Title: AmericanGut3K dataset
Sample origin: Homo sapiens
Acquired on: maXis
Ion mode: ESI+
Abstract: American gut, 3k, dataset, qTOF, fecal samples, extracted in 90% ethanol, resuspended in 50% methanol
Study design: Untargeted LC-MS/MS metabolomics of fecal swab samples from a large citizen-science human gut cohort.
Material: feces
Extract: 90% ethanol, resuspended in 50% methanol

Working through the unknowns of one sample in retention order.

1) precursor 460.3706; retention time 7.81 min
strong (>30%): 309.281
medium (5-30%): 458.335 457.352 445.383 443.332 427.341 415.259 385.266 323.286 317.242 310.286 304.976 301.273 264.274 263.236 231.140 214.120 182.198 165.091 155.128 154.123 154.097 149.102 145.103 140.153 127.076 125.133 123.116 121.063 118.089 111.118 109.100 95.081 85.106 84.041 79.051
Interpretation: Best ion formula, uncertain: C26H51O6+. The selected precursor is its M+1 isotope peak.

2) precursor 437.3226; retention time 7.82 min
strong (>30%): 437.321 [precursor] 98.983
medium (5-30%): 435.306 221.189 [C15H25O+] 175.120 134.085
weak (<5%): 433.109 419.357 400.129 379.206 375.285 [C22H40NaO3+ (loss of C2H6O2)] 349.279 337.327 331.112 311.175 287.096 285.181 267.166 259.114 253.243 197.159 177.169 177.107 165.120 154.118 149.129 116.996 101.056 89.058 87.045
Interpretation: Best ion formula, uncertain: C24H46NaO5+. This ion alone may not settle the call.

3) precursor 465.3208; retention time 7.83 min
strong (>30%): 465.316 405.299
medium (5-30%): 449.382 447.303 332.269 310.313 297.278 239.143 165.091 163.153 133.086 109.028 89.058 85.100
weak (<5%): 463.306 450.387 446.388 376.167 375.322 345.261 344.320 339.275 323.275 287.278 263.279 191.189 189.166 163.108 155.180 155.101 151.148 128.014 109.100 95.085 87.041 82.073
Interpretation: Neutral losses: C2H4O2 to 405.299. Low-mass fragments fit 151.148 C11H19+, 133.086 C6H13O3+, 109.100 C8H13+, 95.085 C7H11+.

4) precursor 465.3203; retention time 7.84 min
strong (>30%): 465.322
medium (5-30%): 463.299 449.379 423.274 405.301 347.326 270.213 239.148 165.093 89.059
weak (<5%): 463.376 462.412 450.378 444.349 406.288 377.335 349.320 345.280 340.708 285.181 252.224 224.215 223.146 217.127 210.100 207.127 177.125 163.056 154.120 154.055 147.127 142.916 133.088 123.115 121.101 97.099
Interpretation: Neutral losses: C3H6 to 423.274. Low-mass fragments fit 121.101 C9H13+, 89.059 C4H9O2+.

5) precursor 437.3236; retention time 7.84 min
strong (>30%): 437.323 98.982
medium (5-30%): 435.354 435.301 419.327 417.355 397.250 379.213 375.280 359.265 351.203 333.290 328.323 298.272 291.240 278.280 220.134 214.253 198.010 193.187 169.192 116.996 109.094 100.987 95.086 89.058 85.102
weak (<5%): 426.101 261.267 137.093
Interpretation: Best ion formula, uncertain: C24H46NaO5+. This ion alone may not settle the call.

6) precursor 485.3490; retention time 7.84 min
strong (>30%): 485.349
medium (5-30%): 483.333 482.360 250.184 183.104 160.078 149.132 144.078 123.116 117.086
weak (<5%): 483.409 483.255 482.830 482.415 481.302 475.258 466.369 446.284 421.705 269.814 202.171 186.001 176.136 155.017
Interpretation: Best ion formula, uncertain: C27H49O7+. This scan alone may not settle the call.

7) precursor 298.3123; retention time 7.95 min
strong (>30%): 298.309 [precursor] 257.264 256.262 [C16H34NO+ (loss of C3H6)]
medium (5-30%): 296.278 283.167 282.117 258.883 256.234 256.214 253.259 169.075 99.117 [C7H15+]
Interpretation: Ion C19H40NO+, likely [M+H]+ of C19H39NO; structure open. This scan alone may not settle the call.
Structure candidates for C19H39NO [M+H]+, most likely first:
  Hexadecanoic acid propylamide, CCCCCCCCCCCCCCCC(=O)NCCC (0.12)
  Palmitoylisopropylamide, CCCCCCCCCCCCCCCC(=O)NC(C)C (0.08)
  something else (0.80)

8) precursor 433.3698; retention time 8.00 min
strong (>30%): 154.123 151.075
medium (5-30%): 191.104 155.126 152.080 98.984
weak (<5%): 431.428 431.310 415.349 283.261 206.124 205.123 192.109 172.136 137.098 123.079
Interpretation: Best ion formula, uncertain: C28H49O3+. This scan alone may not settle the call. Much of the strong signal is not assigned to this ion.

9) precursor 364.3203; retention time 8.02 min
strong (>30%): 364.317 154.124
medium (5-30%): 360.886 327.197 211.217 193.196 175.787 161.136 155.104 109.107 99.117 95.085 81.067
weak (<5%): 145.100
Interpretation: The ion is C23H42NO2+. This scan alone may not settle the call. Much of the strong signal is not assigned to this ion.

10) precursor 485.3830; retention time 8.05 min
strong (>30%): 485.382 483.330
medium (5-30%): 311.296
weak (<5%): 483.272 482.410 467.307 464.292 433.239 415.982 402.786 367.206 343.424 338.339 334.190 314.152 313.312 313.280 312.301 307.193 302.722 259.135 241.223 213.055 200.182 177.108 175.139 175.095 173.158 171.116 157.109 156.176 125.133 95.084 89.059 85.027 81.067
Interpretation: Best ion formula, uncertain: C28H53O6+. This scan alone may not settle the call.

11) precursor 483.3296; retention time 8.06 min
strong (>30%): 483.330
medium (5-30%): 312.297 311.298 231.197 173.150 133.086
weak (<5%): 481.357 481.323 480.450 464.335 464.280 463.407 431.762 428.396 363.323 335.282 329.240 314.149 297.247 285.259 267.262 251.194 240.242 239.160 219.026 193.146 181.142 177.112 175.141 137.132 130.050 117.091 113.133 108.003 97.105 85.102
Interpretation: Best ion formula, uncertain: C25H48NaO7+. This ion alone may not settle the call.

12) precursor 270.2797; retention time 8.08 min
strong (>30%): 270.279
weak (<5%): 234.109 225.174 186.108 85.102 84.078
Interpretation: The ion is C17H36NO+.

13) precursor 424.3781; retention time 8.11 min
strong (>30%): 154.122 [C9H16NO+]
medium (5-30%): 424.380 [precursor] 155.127
weak (<5%): 381.185 365.369 243.204 109.102 96.091
Interpretation: Best ion formula, uncertain: C26H50NO3+. This scan alone may not settle the call.

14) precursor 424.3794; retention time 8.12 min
strong (>30%): 424.378 [precursor] 154.123 [C9H16NO+]
medium (5-30%): 155.125
weak (<5%): 422.350 406.214 394.405 365.715 356.346 257.145 172.113 145.019 109.090 109.064 108.978
Interpretation: Best ion formula, uncertain: C26H50NO3+. This scan alone may not settle the call.

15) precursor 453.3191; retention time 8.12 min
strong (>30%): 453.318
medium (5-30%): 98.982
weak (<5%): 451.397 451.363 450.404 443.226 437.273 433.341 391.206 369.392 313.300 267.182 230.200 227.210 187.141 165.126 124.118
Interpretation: Best ion formula, uncertain: C24H46NaO6+. This scan alone may not settle the call.

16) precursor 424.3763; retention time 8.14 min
strong (>30%): 154.122 [C9H16NO+]
medium (5-30%): 424.380 [precursor] 172.134 [C9H18NO2+] 155.127 106.056
weak (<5%): 422.289 369.296 293.179 231.210 217.109 215.080 195.119 190.167 183.079 165.095 154.085 145.104 95.082 81.069
Interpretation: Best ion formula, uncertain: C26H50NO3+. This scan alone may not settle the call.
